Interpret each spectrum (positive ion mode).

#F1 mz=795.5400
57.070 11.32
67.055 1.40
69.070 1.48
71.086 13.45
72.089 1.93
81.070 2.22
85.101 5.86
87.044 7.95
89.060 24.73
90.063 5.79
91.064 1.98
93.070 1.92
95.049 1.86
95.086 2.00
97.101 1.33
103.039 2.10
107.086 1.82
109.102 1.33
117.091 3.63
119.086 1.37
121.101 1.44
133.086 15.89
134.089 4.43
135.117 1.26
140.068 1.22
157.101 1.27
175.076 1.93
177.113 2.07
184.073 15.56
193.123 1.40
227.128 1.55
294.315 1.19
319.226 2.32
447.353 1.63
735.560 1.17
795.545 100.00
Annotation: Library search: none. No confident formula. By mass alone: 157.101 C12H13+, 135.117 C10H15+, 121.101 C9H13+, 119.086 C9H11+, 117.091 C6H13O2+, 109.102 C8H13+, 107.086 C8H11+, 103.039 C4H7O3+, 97.101 C7H13+, 95.086 C7H11+, 93.070 C7H9+, 89.060 C4H9O2+, 87.044 C4H7O2+, 85.101 C6H13+, 81.070 C6H9+, 71.086 C5H11+, 69.070 C5H9+, 67.055 C5H7+, 57.070 C4H9+. Possible markers: 89.060 (polyethylene glycol unit). Elutes at 4.5 min.

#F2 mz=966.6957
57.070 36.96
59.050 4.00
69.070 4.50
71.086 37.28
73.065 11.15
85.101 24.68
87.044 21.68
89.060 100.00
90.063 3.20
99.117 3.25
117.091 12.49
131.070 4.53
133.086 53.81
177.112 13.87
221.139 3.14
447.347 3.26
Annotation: [M+NH4]+ of C47H96O18; a weak lead is CCCCCCCCCCCCCOCCOCCOCCOCCOCCOCCOCCOCCOCCOCCOCCOCCOCCOCCOCCOCCOCCO or something close to it. Elutes at 4.5 min.
Annotated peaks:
177.112 C8H17O4+
133.086 C6H13O3+
131.070 C6H11O3+
117.091 C6H13O2+
89.060 C4H9O2+
87.044 C4H7O2+
85.101 C6H13+
73.065 C4H9O+
71.086 C5H11+
69.070 C5H9+
59.050 C3H7O+
57.070 C4H9+
Candidates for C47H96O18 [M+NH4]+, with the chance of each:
CCCCCCCCCCCCCOCCOCCOCCOCCOCCOCCOCCOCCOCCOCCOCCOCCOCCOCCOCCOCCOCCO: 0.28
CC(C)CCCCCCCCCCOCCOCCOCCOCCOCCOCCOCCOCCOCCOCCOCCOCCOCCOCCOCCOCCOCCO: 0.15
something else: 0.57

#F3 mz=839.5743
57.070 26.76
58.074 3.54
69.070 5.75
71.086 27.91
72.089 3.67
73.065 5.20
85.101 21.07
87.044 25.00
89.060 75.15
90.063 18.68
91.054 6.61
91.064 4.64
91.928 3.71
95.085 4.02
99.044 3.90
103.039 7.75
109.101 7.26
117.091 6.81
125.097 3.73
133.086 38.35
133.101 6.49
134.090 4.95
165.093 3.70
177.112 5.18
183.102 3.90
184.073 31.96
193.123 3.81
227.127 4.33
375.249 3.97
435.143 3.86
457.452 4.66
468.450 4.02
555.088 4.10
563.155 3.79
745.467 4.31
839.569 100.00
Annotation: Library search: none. No confident formula. By mass alone: 133.101 C10H13+, 109.101 C8H13+, 103.039 C4H7O3+, 95.085 C7H11+, 91.054 C7H7+, 89.060 C4H9O2+, 87.044 C4H7O2+, 85.101 C6H13+, 73.065 C4H9O+, 71.086 C5H11+, 69.070 C5H9+, 57.070 C4H9+. Possible markers: 89.060 (polyethylene glycol unit). Elutes at 4.5 min.

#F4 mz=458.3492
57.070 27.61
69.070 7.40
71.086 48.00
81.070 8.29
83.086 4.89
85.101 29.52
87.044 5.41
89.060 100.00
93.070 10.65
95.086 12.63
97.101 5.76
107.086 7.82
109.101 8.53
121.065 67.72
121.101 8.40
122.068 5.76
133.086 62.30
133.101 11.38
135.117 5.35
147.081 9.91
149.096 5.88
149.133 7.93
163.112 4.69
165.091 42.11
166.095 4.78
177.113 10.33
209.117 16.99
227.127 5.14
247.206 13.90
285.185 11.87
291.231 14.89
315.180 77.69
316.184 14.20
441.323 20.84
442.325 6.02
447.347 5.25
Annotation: [M+NH4]+ of C25H44O6; a weak lead is CCCCCCCCCc1ccc(OCCOCCOCCOCCOCCO)cc1 or something close to it. Elutes at 4.5 min.
Annotated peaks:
441.323 C25H45O6+ (NH3 lost)
315.180 C16H27O6+
247.206 C17H27O+
227.127 C12H19O4+
209.117 C12H17O3+
165.091 C10H13O2+
163.112 C11H15O+
149.133 C11H17+
149.096 C10H13O+
147.081 C10H11O+
135.117 C10H15+
133.101 C10H13+
121.101 C9H13+
121.065 C8H9O+
109.101 C8H13+
107.086 C8H11+
97.101 C7H13+
95.086 C7H11+
93.070 C7H9+
87.044 C4H7O2+
85.101 C6H13+
83.086 C6H11+
81.070 C6H9+
71.086 C5H11+
69.070 C5H9+
57.070 C4H9+
Candidates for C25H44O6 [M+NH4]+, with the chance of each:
CCCCCCC(C)(C)c1ccc(OCCOCCOCCOCCOCCO)cc1: 0.28
CCCCCCCCCc1ccc(OCCOCCOCCOCCOCCO)cc1: 0.14
something else: 0.58

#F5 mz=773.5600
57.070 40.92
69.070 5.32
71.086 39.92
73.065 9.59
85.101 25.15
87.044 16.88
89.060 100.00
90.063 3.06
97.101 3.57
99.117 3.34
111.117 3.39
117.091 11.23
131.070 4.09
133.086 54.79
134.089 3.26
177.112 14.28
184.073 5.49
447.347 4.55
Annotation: C39H81O14+; most likely C39H80O14 as [M+H]+. No structure assigned. Elutes at 4.6 min.
Annotated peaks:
177.112 C8H17O4+
133.086 C6H13O3+
131.070 C6H11O3+
117.091 C6H13O2+
89.060 C4H9O2+
87.044 C4H7O2+
85.101 C6H13+
73.065 C4H9O+
71.086 C5H11+
69.070 C5H9+
57.070 C4H9+
Candidates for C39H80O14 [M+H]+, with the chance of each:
CCCCCCCCCCCCCOCCOCCOCCOCCOCCOCCOCCOCCOCCOCCOCCOCCOCCO: 0.29
CC(C)CCCCCCCCCCOCCOCCOCCOCCOCCOCCOCCOCCOCCOCCOCCOCCOCCO: 0.04
something else: 0.67

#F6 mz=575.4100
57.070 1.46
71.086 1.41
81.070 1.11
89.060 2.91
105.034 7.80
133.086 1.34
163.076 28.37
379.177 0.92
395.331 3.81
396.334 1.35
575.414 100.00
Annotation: [M+Na]+ of C29H60O9; a weak lead is CCCCCCCCCCCCCOCCOCCOCCOCCOCCOCCOCCOCCO or something close to it. Class: Organooxygen compounds. This ion alone may not settle the call. Elutes at 4.6 min.
Annotated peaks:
575.414 C29H60NaO9+ precursor
163.076 C10H11O2+
133.086 C6H13O3+
105.034 C7H5O+
89.060 C4H9O2+
71.086 C5H11+
57.070 C4H9+

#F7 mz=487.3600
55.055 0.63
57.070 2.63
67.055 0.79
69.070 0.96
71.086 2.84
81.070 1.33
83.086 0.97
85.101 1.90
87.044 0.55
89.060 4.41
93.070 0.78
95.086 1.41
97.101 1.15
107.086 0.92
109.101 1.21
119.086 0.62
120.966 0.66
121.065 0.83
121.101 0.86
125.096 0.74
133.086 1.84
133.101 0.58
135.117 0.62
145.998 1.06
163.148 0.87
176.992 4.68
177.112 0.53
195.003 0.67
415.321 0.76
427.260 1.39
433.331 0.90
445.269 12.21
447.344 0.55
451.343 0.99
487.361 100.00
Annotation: Ion formula probably C25H52NaO7+. This ion alone may not settle the call. Elutes at 4.6 min.

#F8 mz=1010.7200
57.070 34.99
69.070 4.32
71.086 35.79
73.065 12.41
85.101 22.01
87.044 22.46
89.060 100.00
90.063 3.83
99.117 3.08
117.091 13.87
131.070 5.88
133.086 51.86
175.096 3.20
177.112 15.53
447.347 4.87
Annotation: C49H104NO19+; most likely C49H100O19 as [M+NH4]+. No structure assigned. Elutes at 4.6 min.
Annotated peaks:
447.347 C28H47O4+
177.112 C8H17O4+
133.086 C6H13O3+
131.070 C6H11O3+
117.091 C6H13O2+
89.060 C4H9O2+
87.044 C4H7O2+
85.101 C6H13+
73.065 C4H9O+
71.086 C5H11+
69.070 C5H9+
57.070 C4H9+
Candidates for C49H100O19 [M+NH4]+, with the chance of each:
CCCCCCCCCCCCCOCCOCCOCCOCCOCCOCCOCCOCCOCCOCCOCCOCCOCCOCCOCCOCCOCCOCCO: 0.18
CC(C)CCCCCCCCCCOCCOCCOCCOCCOCCOCCOCCOCCOCCOCCOCCOCCOCCOCCOCCOCCOCCOCCO: 0.05
something else: 0.77

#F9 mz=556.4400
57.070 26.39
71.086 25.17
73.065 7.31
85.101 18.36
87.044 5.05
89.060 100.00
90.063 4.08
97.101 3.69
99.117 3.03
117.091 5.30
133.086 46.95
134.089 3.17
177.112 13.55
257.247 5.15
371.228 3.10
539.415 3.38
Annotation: Likely Octaethylene glycol monododecyl ether, CCCCCCCCCCCCOCCOCCOCCOCCOCCOCCOCCOCCO or a close isomer (C28H58O9, [M+NH4]+). Elutes at 4.6 min.
Annotated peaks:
257.247 C16H33O2+
177.112 C8H17O4+
133.086 C6H13O3+
117.091 C6H13O2+
89.060 C4H9O2+
87.044 C4H7O2+
85.101 C6H13+
73.065 C4H9O+
71.086 C5H11+
57.070 C4H9+
Candidates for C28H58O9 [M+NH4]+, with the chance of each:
Octaethylene glycol monododecyl ether, CCCCCCCCCCCCOCCOCCOCCOCCOCCOCCOCCOCCO: 0.74
something else: 0.26

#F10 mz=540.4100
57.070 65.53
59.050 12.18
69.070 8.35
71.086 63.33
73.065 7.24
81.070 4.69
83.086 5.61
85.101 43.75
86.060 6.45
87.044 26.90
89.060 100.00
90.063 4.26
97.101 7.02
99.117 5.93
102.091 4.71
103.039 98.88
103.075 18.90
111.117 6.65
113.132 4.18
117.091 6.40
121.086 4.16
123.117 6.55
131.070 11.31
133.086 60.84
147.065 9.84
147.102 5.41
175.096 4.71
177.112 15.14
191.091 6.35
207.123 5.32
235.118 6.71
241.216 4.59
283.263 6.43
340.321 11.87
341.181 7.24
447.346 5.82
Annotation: [M+NH4]+ of C27H54O9; a weak lead is CCCCCCCCCCCCCOCCOCCOCCOCCOCCOCCOCC(=O)O or something close to it. Elutes at 4.6 min.
Annotated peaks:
341.181 C14H29O9+
283.263 C18H35O2+
241.216 C15H29O2+
235.118 C10H19O6+
207.123 C9H19O5+
191.091 C8H15O5+
177.112 C8H17O4+
175.096 C8H15O4+
147.102 C7H15O3+
147.065 C6H11O4+
133.086 C6H13O3+
131.070 C6H11O3+
123.117 C9H15+
121.086 C5H13O3+
117.091 C6H13O2+
113.132 C8H17+
111.117 C8H15+
103.075 C5H11O2+
103.039 C4H7O3+
99.117 C7H15+
97.101 C7H13+
89.060 C4H9O2+
87.044 C4H7O2+
85.101 C6H13+
83.086 C6H11+
81.070 C6H9+
73.065 C4H9O+
71.086 C5H11+
69.070 C5H9+
59.050 C3H7O+
57.070 C4H9+
Candidates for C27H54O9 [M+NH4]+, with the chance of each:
CCCCCCCCCCCCCOCCOCCOCCOCCOCCOCCOCC(=O)O: 0.67
something else: 0.33

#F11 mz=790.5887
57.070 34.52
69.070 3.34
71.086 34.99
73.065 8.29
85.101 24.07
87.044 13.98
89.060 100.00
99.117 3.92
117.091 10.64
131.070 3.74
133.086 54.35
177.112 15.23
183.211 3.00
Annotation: C39H84NO14+; most likely C39H80O14 as [M+NH4]+. No structure assigned. Elutes at 4.6 min.
Annotated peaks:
177.112 C8H17O4+
133.086 C6H13O3+
117.091 C6H13O2+
89.060 C4H9O2+
87.044 C4H7O2+
85.101 C6H13+
73.065 C4H9O+
71.086 C5H11+
57.070 C4H9+
Candidates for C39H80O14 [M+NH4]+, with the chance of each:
CCCCCCCCCCCCCOCCOCCOCCOCCOCCOCCOCCOCCOCCOCCOCCOCCOCCO: 0.26
CC(C)CCCCCCCCCCOCCOCCOCCOCCOCCOCCOCCOCCOCCOCCOCCOCCOCCO: 0.05
something else: 0.69

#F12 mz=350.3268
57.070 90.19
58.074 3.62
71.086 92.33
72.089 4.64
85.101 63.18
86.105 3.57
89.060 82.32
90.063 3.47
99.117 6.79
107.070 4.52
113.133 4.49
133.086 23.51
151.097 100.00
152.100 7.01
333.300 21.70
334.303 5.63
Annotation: [M+NH4]+ of C19H40O4; a weak lead is 2-[2-(2-tridecoxyethoxy)ethoxy]ethanol, CCCCCCCCCCCCCOCCOCCOCCO or something close to it. Class: Organooxygen compounds. Elutes at 4.6 min.
Annotated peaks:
333.300 C19H41O4+ (NH3 lost)
151.097 C6H15O4+
113.133 C8H17+
107.070 C4H11O3+
99.117 C7H15+
85.101 C6H13+
71.086 C5H11+
57.070 C4H9+
Candidates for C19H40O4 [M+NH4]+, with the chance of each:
2-[2-(2-tridecoxyethoxy)ethoxy]ethanol, CCCCCCCCCCCCCOCCOCCOCCO: 0.59
2-[2-[2-(11-methyldodecoxy)ethoxy]ethoxy]ethanol, CC(C)CCCCCCCCCCOCCOCCOCCO: 0.07
something else: 0.34

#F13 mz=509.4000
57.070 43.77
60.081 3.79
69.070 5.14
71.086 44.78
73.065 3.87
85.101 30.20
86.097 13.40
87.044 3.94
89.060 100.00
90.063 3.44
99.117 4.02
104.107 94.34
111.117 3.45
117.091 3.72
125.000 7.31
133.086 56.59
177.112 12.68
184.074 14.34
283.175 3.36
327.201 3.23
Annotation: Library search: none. No confident formula. By mass alone: 104.107 C5H14NO+, 89.060 C4H9O2+, 86.097 C5H12N+, 85.101 C6H13+, 71.086 C5H11+, 69.070 C5H9+, 57.070 C4H9+. Possible markers: 104.107 (choline), 89.060 (polyethylene glycol unit). Elutes at 4.6 min.

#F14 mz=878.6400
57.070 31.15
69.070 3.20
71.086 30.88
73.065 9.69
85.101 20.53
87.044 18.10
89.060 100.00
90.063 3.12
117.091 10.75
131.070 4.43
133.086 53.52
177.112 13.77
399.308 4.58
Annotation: [M+NH4]+ of C43H88O16; a weak lead is CCCCCCCCCCCCCOCCOCCOCCOCCOCCOCCOCCOCCOCCOCCOCCOCCOCCOCCOCCO or something close to it. Class: Organooxygen compounds. Elutes at 4.7 min.
Annotated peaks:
399.308 C23H43O5+
177.112 C8H17O4+
133.086 C6H13O3+
131.070 C6H11O3+
117.091 C6H13O2+
89.060 C4H9O2+
87.044 C4H7O2+
85.101 C6H13+
73.065 C4H9O+
71.086 C5H11+
57.070 C4H9+
Candidates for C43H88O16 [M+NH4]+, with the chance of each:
CCCCCCCCCCCCCOCCOCCOCCOCCOCCOCCOCCOCCOCCOCCOCCOCCOCCOCCOCCO: 0.28
CC(C)CCCCCCCCCCOCCOCCOCCOCCOCCOCCOCCOCCOCCOCCOCCOCCOCCOCCOCCO: 0.07
something else: 0.65

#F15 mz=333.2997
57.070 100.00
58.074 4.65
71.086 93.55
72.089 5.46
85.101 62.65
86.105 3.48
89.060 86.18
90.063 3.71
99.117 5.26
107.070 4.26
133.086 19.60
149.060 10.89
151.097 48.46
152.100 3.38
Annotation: [M+H]+ of C19H40O4; a weak lead is 2-[2-(2-tridecoxyethoxy)ethoxy]ethanol, CCCCCCCCCCCCCOCCOCCOCCO or something close to it. Class: Organooxygen compounds. Elutes at 4.7 min.
Annotated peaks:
151.097 C6H15O4+
107.070 C4H11O3+
99.117 C7H15+
85.101 C6H13+
71.086 C5H11+
57.070 C4H9+
Candidates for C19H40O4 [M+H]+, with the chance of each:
2-[2-(2-tridecoxyethoxy)ethoxy]ethanol, CCCCCCCCCCCCCOCCOCCOCCO: 0.65
2-[2-[2-(11-methyldodecoxy)ethoxy]ethoxy]ethanol, CC(C)CCCCCCCCCCOCCOCCOCCO: 0.04
something else: 0.31

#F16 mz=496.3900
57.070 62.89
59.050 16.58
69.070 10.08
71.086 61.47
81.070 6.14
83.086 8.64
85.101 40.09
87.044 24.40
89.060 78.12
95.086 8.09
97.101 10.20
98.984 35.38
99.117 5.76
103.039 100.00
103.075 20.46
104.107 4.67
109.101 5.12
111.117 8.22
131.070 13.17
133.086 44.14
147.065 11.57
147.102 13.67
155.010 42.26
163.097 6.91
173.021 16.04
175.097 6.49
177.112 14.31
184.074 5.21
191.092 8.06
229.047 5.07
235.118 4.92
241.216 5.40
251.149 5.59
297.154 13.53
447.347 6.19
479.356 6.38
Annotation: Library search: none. No confident formula. By mass alone: 111.117 C8H15+, 109.101 C8H13+, 103.039 C4H7O3+, 99.117 C7H15+, 97.101 C7H13+, 95.086 C7H11+, 89.060 C4H9O2+, 87.044 C4H7O2+, 85.101 C6H13+, 83.086 C6H11+, 81.070 C6H9+, 71.086 C5H11+, 69.070 C5H9+, 59.050 C3H7O+, 57.070 C4H9+. Possible markers: 89.060 (polyethylene glycol unit). Elutes at 4.7 min.

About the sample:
Species: Homo sapiens
MS platform: Q Exactive
Sample: method: C18 reverse phase, positive ESI, Q Exactive; time: day 3; material: feces; extract: ethanol-water (9:1)
Repository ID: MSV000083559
